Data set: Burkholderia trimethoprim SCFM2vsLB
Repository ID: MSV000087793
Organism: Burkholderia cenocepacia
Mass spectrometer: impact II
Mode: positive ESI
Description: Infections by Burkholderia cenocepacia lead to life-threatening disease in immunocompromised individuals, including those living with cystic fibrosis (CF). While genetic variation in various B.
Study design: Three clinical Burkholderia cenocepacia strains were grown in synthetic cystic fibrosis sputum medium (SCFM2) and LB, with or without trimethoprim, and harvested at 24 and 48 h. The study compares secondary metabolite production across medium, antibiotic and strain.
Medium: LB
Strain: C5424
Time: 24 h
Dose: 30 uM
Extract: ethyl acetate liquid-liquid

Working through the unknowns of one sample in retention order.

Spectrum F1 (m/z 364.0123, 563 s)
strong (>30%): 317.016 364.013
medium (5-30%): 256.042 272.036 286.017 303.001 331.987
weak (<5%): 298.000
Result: Neutral losses: CH4O to 331.987. Formula candidates: C15H10NO8S+, score 0.68. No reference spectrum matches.

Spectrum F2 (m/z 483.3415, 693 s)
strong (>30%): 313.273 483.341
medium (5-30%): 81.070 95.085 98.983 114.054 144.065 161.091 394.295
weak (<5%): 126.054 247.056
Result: Formula candidates: C26H47N2O6+, score 0.40. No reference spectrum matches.

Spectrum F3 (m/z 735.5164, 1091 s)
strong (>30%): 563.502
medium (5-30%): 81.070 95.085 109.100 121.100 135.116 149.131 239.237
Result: Best ion formula, uncertain: C39H76O10P+. Likely class: Glycerophospholipids.
Peak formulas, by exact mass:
  m/z 81.070 C6H9+
  m/z 95.085 C7H11+
  m/z 109.100 C8H13+
  m/z 121.100 C9H13+
  m/z 135.116 C10H15+
  m/z 149.131 C11H17+
  m/z 239.237 C16H31O+
  m/z 563.502 C36H67O4+

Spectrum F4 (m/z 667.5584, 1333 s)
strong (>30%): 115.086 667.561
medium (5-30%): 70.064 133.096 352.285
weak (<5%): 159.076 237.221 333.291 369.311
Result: Ion C39H75N2O6+, likely [M+H]+ of C39H74N2O6; structure open.
Candidates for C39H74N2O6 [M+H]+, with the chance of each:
  CCCCCCC=CCCCCCCCC(O)CC(=O)OC(CCCCCCCCCCCCC)CC(=O)NC(CCCN)C(=O)O (in silico) (11%)
  none of these (89%)
Peak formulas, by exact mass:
  m/z 70.064 C4H8N+
  m/z 115.086 C5H11N2O+
  m/z 133.096 C5H13N2O2+
  m/z 333.291 C21H37N2O+
  m/z 352.285 C21H38NO3+
  m/z 369.311 C21H41N2O3+
  m/z 667.561 C39H75N2O6+ precursor
